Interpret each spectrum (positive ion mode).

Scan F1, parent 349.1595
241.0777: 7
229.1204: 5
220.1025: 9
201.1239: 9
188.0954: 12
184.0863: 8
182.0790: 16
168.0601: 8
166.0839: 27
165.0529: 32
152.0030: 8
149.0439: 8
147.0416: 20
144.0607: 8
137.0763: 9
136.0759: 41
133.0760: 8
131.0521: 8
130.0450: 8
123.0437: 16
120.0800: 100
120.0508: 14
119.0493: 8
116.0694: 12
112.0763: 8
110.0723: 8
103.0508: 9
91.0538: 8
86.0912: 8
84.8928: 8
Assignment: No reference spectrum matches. No formula scored well. Low-mass fragments fit 116.0694 C5H10NO2+, 112.0763 C6H10NO+, 91.0538 C7H7+. Eluted at 34 s.

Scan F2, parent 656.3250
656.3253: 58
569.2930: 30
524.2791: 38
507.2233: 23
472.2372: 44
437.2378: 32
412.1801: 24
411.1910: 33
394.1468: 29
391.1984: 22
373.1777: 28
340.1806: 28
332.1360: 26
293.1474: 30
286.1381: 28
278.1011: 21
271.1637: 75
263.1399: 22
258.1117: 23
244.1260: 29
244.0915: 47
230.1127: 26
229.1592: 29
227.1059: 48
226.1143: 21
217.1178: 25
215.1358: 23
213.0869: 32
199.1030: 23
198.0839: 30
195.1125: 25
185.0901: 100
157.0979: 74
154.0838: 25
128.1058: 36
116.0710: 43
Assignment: Best ion formula, uncertain: C28H46N7O11+. Eluted at 177 s.
Ranked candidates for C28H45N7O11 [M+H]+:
  CCC(C)C(NC(=O)C(CCC(=O)O)NC(=O)C1CCCN1C(=O)C1CCCN1C(=O)C(N)CO)C(=O)NC(CC(N)=O)C(=O)O (6%)
  CC(C)CC(NC(=O)C(CO)NC(=O)C1CCCN1C(=O)C(N)CC(N)=O)C(=O)NC(CCC(=O)O)C(=O)N1CCCC1C(=O)O (4%)
  not listed (90%)
Fragment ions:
  656.3253 precursor
  569.2930 C25H41N6O9+ (loss of C3H5NO2)
  391.1984 C19H27N4O5+
  293.1474 C15H21N2O4+
  263.1399 C14H19N2O3+
  258.1117 C15H16NO3+
  244.1260 C5H18N5O6+
  229.1592 C16H21O+
  227.1059 C15H15O2+
  226.1143 C5H16N5O5+
  199.1030 C4H15N4O5+
  195.1125 C10H15N2O2+
  157.0979 C7H13N2O2+
  128.1058 C7H14NO+
  116.0710 C5H10NO2+

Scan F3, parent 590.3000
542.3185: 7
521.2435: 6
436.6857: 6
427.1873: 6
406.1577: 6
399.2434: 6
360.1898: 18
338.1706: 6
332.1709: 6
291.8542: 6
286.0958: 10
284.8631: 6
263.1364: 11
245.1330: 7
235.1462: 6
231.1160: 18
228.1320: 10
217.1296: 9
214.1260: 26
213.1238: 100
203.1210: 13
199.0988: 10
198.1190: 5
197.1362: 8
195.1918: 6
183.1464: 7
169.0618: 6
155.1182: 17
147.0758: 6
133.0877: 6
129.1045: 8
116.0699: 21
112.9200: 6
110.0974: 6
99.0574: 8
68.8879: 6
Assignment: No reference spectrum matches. No formula scored well. Low-mass fragments fit 155.1182 C8H15N2O+, 116.0699 C5H10NO2+, 110.0974 C7H12N+. Eluted at 238 s.

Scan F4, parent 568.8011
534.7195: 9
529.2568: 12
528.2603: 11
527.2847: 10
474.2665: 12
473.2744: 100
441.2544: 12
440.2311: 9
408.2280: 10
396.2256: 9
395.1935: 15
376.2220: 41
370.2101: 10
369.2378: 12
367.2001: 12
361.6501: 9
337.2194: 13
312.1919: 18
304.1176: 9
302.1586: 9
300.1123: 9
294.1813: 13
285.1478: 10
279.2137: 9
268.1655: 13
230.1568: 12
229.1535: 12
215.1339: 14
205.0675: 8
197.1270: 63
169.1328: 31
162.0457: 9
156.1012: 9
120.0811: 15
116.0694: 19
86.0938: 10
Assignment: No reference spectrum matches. No formula scored well. Low-mass fragments fit 120.0811 C8H10N+, 116.0694 C5H10NO2+. Often a marker: 120.0811 (phenylalanine immonium); isomers are possible. Eluted at 254 s.

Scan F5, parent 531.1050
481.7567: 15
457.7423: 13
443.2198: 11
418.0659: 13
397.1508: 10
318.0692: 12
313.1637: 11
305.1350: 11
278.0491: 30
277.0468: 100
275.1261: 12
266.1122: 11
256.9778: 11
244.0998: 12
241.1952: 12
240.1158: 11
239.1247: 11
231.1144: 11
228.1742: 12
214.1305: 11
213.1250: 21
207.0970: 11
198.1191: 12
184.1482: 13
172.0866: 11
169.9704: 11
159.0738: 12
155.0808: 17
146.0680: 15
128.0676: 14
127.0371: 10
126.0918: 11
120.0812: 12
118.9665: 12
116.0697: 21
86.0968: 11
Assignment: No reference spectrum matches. No formula scored well. Low-mass fragments fit 126.0918 C7H12NO+, 120.0812 C8H10N+, 116.0697 C5H10NO2+, 86.0968 C5H12N+. Eluted at 263 s.

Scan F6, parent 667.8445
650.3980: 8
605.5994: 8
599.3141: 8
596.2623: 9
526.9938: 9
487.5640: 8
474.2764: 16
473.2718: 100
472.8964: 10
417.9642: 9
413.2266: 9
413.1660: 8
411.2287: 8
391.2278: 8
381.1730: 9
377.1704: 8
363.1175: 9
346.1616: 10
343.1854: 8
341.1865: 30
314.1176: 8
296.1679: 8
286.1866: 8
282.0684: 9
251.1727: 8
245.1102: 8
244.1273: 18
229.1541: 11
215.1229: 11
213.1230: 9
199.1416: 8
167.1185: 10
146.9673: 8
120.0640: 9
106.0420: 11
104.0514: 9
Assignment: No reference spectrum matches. No formula scored well. Low-mass fragments fit 167.1185 C9H15N2O+, 120.0640 C4H10NO3+. Eluted at 269 s.

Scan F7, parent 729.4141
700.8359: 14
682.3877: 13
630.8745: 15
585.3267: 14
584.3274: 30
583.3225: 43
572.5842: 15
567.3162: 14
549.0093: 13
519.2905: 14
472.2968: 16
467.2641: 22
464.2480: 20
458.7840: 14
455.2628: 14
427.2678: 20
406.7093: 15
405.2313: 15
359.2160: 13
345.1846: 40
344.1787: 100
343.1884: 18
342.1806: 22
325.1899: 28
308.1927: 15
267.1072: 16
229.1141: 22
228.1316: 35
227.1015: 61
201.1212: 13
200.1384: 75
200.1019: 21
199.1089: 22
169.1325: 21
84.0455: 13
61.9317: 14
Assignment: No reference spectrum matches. No formula scored well. Low-mass fragments fit 84.0455 C4H6NO+. Eluted at 286 s.

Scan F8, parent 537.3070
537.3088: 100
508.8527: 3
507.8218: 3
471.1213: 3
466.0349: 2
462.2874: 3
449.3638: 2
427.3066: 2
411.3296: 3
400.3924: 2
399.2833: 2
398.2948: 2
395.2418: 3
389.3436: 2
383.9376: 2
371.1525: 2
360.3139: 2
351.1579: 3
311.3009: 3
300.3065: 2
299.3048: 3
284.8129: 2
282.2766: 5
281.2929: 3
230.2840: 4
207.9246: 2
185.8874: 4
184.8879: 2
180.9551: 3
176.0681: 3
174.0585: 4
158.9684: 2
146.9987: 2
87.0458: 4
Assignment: Best ion formula, uncertain: C31H47NaO4P+. This ion alone may not settle the call. Eluted at 575 s.

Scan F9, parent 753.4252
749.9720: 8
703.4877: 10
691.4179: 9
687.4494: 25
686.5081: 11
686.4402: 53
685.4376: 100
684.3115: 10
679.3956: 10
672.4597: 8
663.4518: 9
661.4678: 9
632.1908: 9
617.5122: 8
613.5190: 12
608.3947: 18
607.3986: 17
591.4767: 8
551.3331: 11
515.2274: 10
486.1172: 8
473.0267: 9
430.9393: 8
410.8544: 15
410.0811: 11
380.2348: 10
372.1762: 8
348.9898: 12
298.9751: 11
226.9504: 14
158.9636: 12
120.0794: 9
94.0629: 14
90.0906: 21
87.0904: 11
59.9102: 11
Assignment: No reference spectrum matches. No formula scored well. Low-mass fragments fit 90.0906 C4H12NO+, 87.0904 C4H11N2+. Eluted at 789 s.

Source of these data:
Organism listed for the study: Homo sapiens
Mass spectrometer: maXis
Preparation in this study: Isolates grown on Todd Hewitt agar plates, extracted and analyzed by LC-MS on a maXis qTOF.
Medium: Todd Hewitt agar
Material: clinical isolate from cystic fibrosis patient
Dataset: CF Strains Todd Hewitt Agar
